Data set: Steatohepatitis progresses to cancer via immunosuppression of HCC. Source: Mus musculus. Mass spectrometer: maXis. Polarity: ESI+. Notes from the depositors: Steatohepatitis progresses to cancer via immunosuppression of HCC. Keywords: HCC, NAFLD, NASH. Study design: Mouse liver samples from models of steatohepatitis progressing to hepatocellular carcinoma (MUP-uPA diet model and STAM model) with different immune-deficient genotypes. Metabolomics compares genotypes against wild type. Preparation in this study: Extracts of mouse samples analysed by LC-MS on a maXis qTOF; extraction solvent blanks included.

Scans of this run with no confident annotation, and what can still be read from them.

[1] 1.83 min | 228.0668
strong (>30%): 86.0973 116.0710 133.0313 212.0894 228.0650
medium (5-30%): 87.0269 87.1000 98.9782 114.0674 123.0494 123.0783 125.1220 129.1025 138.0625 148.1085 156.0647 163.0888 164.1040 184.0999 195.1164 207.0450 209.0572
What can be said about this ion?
No confident match or formula.

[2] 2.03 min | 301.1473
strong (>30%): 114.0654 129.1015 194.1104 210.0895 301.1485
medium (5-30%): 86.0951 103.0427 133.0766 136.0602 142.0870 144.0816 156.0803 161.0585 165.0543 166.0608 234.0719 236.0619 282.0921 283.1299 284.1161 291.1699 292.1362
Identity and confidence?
By mass alone: 156.0803 C11H10N+, 86.0951 C5H12N+. Commonly read as 86.0951 (leucine or isoleucine immonium), though other structures fit.

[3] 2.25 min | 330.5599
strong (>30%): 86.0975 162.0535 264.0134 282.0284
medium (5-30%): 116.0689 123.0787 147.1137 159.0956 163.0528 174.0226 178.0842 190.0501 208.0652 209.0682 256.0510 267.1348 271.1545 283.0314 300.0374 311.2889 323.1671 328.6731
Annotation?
By mass alone: 116.0689 C5H10NO2+.

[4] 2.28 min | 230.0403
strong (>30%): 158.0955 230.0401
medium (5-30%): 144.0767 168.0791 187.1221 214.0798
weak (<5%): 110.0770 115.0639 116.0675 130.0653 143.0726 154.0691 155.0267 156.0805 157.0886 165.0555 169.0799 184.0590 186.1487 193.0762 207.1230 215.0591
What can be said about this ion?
By mass alone: 130.0653 C9H8N+.

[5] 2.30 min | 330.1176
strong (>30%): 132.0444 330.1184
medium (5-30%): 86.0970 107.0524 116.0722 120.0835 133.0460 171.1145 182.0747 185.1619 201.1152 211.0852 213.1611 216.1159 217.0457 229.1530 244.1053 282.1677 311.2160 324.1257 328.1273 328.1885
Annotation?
By mass alone: 86.0970 C5H12N+. Commonly read as 86.0970 (leucine or isoleucine immonium), though other structures fit.

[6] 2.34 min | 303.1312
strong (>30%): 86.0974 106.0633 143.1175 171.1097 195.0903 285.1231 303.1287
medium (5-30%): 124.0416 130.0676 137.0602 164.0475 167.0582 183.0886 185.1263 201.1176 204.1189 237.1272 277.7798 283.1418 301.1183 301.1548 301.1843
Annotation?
By mass alone: 143.1175 C7H15N2O+.

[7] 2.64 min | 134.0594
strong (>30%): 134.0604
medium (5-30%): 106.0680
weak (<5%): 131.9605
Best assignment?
Best ion formula, uncertain: C8H8NO+. This scan alone may not settle the call.

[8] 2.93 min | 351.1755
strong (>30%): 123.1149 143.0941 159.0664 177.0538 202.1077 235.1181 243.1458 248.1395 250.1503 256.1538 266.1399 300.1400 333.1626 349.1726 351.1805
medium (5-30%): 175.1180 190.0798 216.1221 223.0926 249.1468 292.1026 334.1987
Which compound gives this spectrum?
Precursor loses H2O to 333.1626, C3H9N to 292.1026.

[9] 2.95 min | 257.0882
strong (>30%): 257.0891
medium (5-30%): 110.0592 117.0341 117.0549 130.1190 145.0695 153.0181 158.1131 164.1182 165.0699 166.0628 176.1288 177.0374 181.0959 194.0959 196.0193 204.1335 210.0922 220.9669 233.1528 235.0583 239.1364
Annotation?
Ion formula C12H14N2NaO3+; adduct and structure open. This ion alone may not settle the call.

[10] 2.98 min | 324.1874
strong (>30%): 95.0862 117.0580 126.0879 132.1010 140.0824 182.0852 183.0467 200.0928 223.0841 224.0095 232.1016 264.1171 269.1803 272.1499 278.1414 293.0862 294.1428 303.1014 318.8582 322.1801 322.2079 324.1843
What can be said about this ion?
Best ion formula, uncertain: C14H27N3NaO4+. This ion alone may not settle the call.

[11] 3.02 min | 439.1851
strong (>30%): 201.0564 256.0607 [C14H10NO4+] 323.0915 439.1862 [precursor]
medium (5-30%): 84.0822 156.0782 206.1181 220.0457 [C10H8N2O4+•] 277.1867 281.0805 [C17H13O4+] 291.0648 [C18H11O4+] 296.1012 [C18H16O4+•] 298.1042 [C17H16NO4+] 308.0630 324.0877 [C21H12N2O2+•] 341.1159 [C23H17O3+ (CH10N2O3 lost)] 403.1498 422.1592 [C24H24NO6+ (NH3 lost)] 437.2339
weak (<5%): 132.0630 213.0413 [C12H7NO3+•] 309.0739 [C18H13O5+]
Which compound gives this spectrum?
Best ion formula, uncertain: C24H27N2O6+. Confidence 0.58.

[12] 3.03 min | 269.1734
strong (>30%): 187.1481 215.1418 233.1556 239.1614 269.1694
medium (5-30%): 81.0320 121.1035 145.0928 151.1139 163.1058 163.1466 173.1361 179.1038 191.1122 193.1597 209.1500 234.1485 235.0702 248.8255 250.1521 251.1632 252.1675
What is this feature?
Precursor loses H2O to 251.1632, CH2O to 239.1614, 3 H2O to 215.1418. By mass alone: 163.1466 C12H19+.

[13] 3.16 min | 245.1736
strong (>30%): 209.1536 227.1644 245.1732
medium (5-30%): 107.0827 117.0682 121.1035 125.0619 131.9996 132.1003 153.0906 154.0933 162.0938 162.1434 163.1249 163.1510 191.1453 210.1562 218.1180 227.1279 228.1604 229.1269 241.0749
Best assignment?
Ion formula C13H25O4+; adduct and structure open. Much of the strong signal is not assigned to this ion.

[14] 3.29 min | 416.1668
strong (>30%): 299.0894 [C17H15O5+]
medium (5-30%): 107.0494 [C7H7O+] 111.1330 116.0705 [C5H10NO2+] 120.0827 164.0420 168.0776 179.0350 193.0451 194.0533 221.0410 251.1465 254.1193 300.0929 301.0925 354.1777 410.7128 414.0836 414.1839 414.2081 414.2496 416.1606
What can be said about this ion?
Best ion formula, uncertain: C22H26NO7+. This scan alone may not settle the call. Confidence 0.58.

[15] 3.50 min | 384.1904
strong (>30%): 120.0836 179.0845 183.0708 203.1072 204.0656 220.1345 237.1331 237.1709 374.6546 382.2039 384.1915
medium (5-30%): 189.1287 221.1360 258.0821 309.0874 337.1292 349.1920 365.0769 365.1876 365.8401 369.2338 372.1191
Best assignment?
Best ion formula, uncertain: C21H26N3O4+. This ion alone may not settle the call.

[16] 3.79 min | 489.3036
strong (>30%): 86.0969 [C5H12N+] 116.0723 120.0796 [C8H10N+] 229.1537 [C11H21N2O3+] 233.1643 [C14H21N2O+] 261.1594 [C15H21N2O2+] 375.2473 [C21H33N3O3+•] 486.3123 489.2992 [precursor]
medium (5-30%): 245.1835 [C12H25N2O3+] 297.1176 [C12H17N4O5+] 358.2086 [C20H28N3O3+] 362.1283 374.2421 [C21H32N3O3+] 380.1604 385.1696 470.3040 486.2398 487.1475 487.2191 487.2656 487.3433
What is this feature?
Best ion formula, uncertain: C26H41N4O5+. Confidence 0.65.

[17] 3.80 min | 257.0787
strong (>30%): 257.0783 [precursor]
medium (5-30%): 123.0436 [C7H7O2+] 163.0391 [C9H7O3+ (C6H6O lost)] 255.0643
weak (<5%): 95.0507 107.0486 [C7H7O+] 121.0282 [C7H5O2+] 124.0461 135.0409 137.0234 [C7H5O3+] 165.0455 182.0744 187.0990 199.0543 199.0723 211.0728 [C14H11O2+ (CH2O2 lost)] 221.1029 228.0723 229.0812 233.0301 233.0515 249.1745
What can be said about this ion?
[M+H]+ of C15H12O4; a weak lead is Dihydrodaidzein, O=C1c2ccc(O)cc2OCC1c1ccc(O)cc1 or something close to it. This scan alone may not settle the call. Confidence 0.54.
Structure candidates for C15H12O4 [M+H]+, most likely first: Dihydrodaidzein, O=C1c2ccc(O)cc2OCC1c1ccc(O)cc1 (0.35); 6-hydroxy-3-(4-hydroxyphenyl)-2,3-dihydrochromen-4-one, O=C1c2cc(O)ccc2OCC1c1ccc(O)cc1 (0.05); Demethyl medicarpin, Oc1ccc2c(c1)OC1c3ccc(O)cc3OCC21 (0.04); something else (0.56)

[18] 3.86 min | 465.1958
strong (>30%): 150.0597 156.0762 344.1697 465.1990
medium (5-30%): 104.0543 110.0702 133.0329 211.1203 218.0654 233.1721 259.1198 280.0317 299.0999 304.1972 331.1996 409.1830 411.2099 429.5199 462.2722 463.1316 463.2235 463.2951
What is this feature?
By mass alone: 110.0702 C5H8N3+. Commonly read as 110.0702 (histidine immonium), though other structures fit.

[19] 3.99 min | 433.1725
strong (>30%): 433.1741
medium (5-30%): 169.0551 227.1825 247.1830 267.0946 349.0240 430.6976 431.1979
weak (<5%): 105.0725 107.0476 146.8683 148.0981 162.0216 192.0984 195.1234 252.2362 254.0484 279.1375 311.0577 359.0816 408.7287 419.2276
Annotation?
Ion formula C23H26N2NaO5+; adduct and structure open. This ion alone may not settle the call.

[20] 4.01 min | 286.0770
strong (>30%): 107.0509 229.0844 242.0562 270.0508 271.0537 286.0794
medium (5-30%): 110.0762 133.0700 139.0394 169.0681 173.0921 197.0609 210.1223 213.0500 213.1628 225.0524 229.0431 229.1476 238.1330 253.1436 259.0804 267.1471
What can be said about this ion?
Best ion formula, uncertain: C16H13O5+. What was isolated is the M+1 isotope of that ion. Confidence 0.65.

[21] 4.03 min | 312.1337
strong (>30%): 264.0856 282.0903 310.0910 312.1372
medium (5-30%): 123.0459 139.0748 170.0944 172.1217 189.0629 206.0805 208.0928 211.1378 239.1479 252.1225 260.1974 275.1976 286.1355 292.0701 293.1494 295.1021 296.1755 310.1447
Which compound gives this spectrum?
Best ion formula, uncertain: C17H18N3O3+. Much of the strong signal is not assigned to this ion.

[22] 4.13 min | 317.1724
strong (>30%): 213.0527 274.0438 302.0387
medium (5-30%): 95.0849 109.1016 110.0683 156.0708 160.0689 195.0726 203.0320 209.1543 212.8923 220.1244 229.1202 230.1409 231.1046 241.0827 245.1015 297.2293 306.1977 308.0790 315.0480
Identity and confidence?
Best ion formula, uncertain: C19H25O4+. This scan alone may not settle the call. Much of the strong signal is not assigned to this ion.
